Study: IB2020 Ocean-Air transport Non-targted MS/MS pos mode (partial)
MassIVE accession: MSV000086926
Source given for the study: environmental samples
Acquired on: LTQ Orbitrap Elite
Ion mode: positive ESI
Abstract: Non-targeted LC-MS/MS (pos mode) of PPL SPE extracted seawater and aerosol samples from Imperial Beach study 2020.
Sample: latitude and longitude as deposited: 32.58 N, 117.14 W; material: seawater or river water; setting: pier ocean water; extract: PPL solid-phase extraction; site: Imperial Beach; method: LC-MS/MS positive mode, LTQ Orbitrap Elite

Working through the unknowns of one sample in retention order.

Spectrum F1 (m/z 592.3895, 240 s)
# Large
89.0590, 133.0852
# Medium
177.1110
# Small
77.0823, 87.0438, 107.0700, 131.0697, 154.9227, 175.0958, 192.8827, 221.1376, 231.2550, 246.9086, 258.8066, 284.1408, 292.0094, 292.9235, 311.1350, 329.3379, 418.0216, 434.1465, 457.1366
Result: Likely formula C26H54O13 ([M+NH4]+, ion C26H58NO13+). Confidence 0.75.
Peaks:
87.0438 C4H7O2+
89.0590 C4H9O2+
107.0700 C4H11O3+
131.0697 C6H11O3+
133.0852 C6H13O3+
175.0958 C8H15O4+
177.1110 C8H17O4+
Structure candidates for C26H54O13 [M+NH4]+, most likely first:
CCOCCOCCOCCOCCOCCOCCOCCOCCOCCOCCOCCOCCO (0.43)
OCCOCCOCCOCCOCCOCCCCOCCOCCOCCOCCOCCOCCO (0.05)
not listed (0.52)

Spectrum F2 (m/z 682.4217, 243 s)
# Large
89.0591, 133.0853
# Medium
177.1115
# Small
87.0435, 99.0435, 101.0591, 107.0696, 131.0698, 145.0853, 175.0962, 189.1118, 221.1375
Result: Likely formula C29H60O16 ([M+NH4]+, ion C29H64NO16+). Confidence 0.79.
Peaks:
87.0435 C4H7O2+
89.0591 C4H9O2+
101.0591 C5H9O2+
107.0696 C4H11O3+
131.0698 C6H11O3+
133.0853 C6H13O3+
145.0853 C7H13O3+
177.1115 C8H17O4+
Structure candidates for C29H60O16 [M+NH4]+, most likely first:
OCCOCCOCCOCCOCCOCCOCCOCC(O)COCCOCCOCCOCCOCCOCCO (in silico) (0.09)
COC(O)COCCOCCOCCOCCOCCOCCOCCOCCOCCOCCOCCOCCOCCO (0.05)
OCCOCCOCCOCCOCCOCCOCC(O)CC(O)COCCOCCOCCOCCOCCOCCO (in silico) (0.03)
not listed (0.83)

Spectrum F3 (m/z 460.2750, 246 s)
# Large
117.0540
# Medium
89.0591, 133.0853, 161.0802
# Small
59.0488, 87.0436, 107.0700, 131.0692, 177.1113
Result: [M+NH4]+ of C19H38O11, probably COC(=O)COCCOCCOCCOCCOCCOCCOCCOCCO. Confidence 0.74.
Peaks:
89.0591 C4H9O2+
117.0540 C5H9O3+
133.0853 C6H13O3+
161.0802 C7H13O4+
177.1113 C8H17O4+
Structure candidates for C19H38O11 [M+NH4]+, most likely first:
COC(=O)COCCOCCOCCOCCOCCOCCOCCOCCO (0.74)
O=C(O)CCOCCOCCOCCOCCOCCOCCOCCOCCO (0.05)
not listed (0.21)

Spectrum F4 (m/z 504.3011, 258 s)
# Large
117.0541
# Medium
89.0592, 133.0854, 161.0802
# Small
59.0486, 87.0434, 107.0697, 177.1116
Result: [M+NH4]+ of C21H42O12, probably COC(=O)COCCOCCOCCOCCOCCOCCOCCOCCOCCO. Confidence 0.79.
Peaks:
89.0592 C4H9O2+
117.0541 C5H9O3+
133.0854 C6H13O3+
161.0802 C7H13O4+
177.1116 C8H17O4+
Structure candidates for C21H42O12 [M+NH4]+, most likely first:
COC(=O)COCCOCCOCCOCCOCCOCCOCCOCCOCCO (0.79)
not listed (0.21)

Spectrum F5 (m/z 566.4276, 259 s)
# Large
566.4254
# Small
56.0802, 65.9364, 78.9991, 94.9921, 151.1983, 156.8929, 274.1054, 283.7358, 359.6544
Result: Best ion formula, uncertain: C30H56N5O5+. A better scan would help confirm this.

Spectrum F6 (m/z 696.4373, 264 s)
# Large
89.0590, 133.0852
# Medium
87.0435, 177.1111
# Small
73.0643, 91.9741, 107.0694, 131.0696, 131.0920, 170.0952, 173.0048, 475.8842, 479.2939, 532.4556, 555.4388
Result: [M+NH4]+ of C30H62O16, probably HO-PEG15-OH, OCCOCCOCCOCCOCCOCCOCCOCCOCCOCCOCCOCCOCCOCCOCCO. Confidence 0.88.
Peaks:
87.0435 C4H7O2+
89.0590 C4H9O2+
107.0694 C4H11O3+
131.0696 C6H11O3+
133.0852 C6H13O3+
177.1111 C8H17O4+
Structure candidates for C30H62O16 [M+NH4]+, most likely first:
HO-PEG15-OH, OCCOCCOCCOCCOCCOCCOCCOCCOCCOCCOCCOCCOCCOCCOCCO (0.88)
not listed (0.12)

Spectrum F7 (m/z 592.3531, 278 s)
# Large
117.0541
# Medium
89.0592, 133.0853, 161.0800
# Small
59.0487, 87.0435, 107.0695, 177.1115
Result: [M+NH4]+ of C25H50O14, probably COC(=O)COCCOCCOCCOCCOCCOCCOCCOCCOCCOCCOCCO. Confidence 0.74.
Peaks:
59.0487 C3H7O+
87.0435 C4H7O2+
89.0592 C4H9O2+
117.0541 C5H9O3+
133.0853 C6H13O3+
161.0800 C7H13O4+
177.1115 C8H17O4+
Structure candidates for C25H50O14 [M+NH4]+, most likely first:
COC(=O)COCCOCCOCCOCCOCCOCCOCCOCCOCCOCCOCCO (0.74)
not listed (0.26)

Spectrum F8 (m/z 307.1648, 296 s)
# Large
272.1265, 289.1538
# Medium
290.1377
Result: Likely formula C16H22N2O4 ([M+H]+, ion C16H23N2O4+). Confidence 0.83.
Peaks:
272.1265 C16H18NO3+
289.1538 C16H21N2O3+
290.1377 C16H20NO4+

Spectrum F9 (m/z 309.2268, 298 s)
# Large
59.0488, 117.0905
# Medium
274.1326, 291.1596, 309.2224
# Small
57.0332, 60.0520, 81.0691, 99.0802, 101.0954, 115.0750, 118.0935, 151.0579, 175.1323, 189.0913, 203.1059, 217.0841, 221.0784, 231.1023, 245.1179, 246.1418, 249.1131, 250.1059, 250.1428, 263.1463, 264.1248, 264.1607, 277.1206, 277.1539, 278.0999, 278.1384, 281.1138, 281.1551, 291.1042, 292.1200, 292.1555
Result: Tentatively PPG (5), CC(O)COC(C)COC(C)COC(C)COC(C)CO or a related isomer (C15H32O6, [M+H]+). A better scan would help confirm this. Confidence 0.69.
Peaks:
57.0332 C3H5O+
59.0488 C3H7O+
99.0802 C6H11O+
115.0750 C6H11O2+
117.0905 C6H13O2+
175.1323 C9H19O3+
309.2224 C15H33O6+ precursor
Structure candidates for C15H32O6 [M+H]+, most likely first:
PPG (5), CC(O)COC(C)COC(C)COC(C)COC(C)CO (0.41)
CC(O)COC(C)COCC(C)OCC(C)OCC(C)O (0.08)
not listed (0.51)

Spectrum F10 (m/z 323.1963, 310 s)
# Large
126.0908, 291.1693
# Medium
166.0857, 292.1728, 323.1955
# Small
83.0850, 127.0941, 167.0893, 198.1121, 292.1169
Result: Likely formula C17H26N2O4 ([M+H]+, ion C17H27N2O4+). Confidence 0.74.
Peaks:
83.0850 C6H11+
126.0908 C7H12NO+
166.0857 C9H12NO2+
198.1121 C10H16NO3+
291.1693 C16H23N2O3+
323.1955 C17H27N2O4+ precursor

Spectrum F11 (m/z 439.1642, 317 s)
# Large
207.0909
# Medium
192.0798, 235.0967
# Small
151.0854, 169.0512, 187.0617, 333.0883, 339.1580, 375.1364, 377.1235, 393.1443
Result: Likely formula C22H23ClN6O2 ([M+H]+, ion C22H24ClN6O2+). Confidence 0.93.
Peaks:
192.0798 C14H10N+
207.0909 C14H11N2+
235.0967 C14H11N4+
Structure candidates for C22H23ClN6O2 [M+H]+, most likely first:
CCCC(O)c1nc(Cl)c(CO)n1Cc1ccc(-c2ccccc2-c2nn[nH]n2)cc1 (0.18)
CC(O)CCc1nc(Cl)c(CO)n1Cc1ccc(-c2ccccc2-c2nn[nH]n2)cc1 (0.13)
CCCCc1nc(Cl)c(C(O)O)n1Cc1ccc(-c2ccccc2-c2nn[nH]n2)cc1 (0.06)
not listed (0.63)

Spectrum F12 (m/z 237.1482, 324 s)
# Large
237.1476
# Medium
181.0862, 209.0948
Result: The ion is C14H21O3+. A better scan would help confirm this.

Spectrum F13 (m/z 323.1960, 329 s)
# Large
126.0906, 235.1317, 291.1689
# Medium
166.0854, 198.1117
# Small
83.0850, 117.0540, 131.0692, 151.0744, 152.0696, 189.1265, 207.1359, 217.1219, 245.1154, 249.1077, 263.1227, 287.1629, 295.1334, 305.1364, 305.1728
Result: Likely formula C17H26N2O4 ([M+H]+, ion C17H27N2O4+). Confidence 0.72.
Peaks:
83.0850 C6H11+
126.0906 C7H12NO+
151.0744 C9H11O2+
166.0854 C9H12NO2+
198.1117 C10H16NO3+
235.1317 C14H19O3+
291.1689 C16H23N2O3+

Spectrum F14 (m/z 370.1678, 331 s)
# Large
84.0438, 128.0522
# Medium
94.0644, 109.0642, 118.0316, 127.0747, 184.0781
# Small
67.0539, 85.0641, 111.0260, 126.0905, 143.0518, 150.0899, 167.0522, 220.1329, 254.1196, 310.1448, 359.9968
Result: Likely formula C18H27NO5S ([M+H]+, ion C18H28NO5S+). Confidence 0.84.
Peaks:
67.0539 C5H7+
84.0438 C4H6NO+
85.0641 C5H9O+
94.0644 C6H8N+
109.0642 C7H9O+
118.0316 C4H8NOS+
126.0905 C7H12NO+
127.0747 C7H11O2+
128.0522 C6H10NS+
143.0518 C7H11OS+
167.0522 C9H11OS+
184.0781 C9H14NOS+
220.1329 C13H18NO2+
254.1196 C13H20NO2S+
310.1448 C16H24NO3S+

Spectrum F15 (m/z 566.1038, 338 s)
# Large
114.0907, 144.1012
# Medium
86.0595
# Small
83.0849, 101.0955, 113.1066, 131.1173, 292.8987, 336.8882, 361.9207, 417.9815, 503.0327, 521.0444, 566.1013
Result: Small ions: 144.1012 C7H14NO2+, 114.0907 C6H12NO+, 86.0595 C4H8NO+, 83.0849 C6H11+.

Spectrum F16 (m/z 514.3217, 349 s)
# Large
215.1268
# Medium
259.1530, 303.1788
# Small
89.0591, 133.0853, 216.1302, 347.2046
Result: Likely formula C23H44O11 ([M+NH4]+, ion C23H48NO11+). Confidence 0.88.
Peaks:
89.0591 C4H9O2+
133.0853 C6H13O3+
215.1268 C11H19O4+
259.1530 C13H23O5+
Structure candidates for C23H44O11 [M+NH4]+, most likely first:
O=C(O)CCCCCCCC(=O)OCCOCCOCCOCCOCCOCCOCCO (in silico) (0.15)
O=C(CCCCCCCC(=O)OCCOCCOCCOCCO)OCCOCCOCCO (in silico) (0.07)
not listed (0.78)
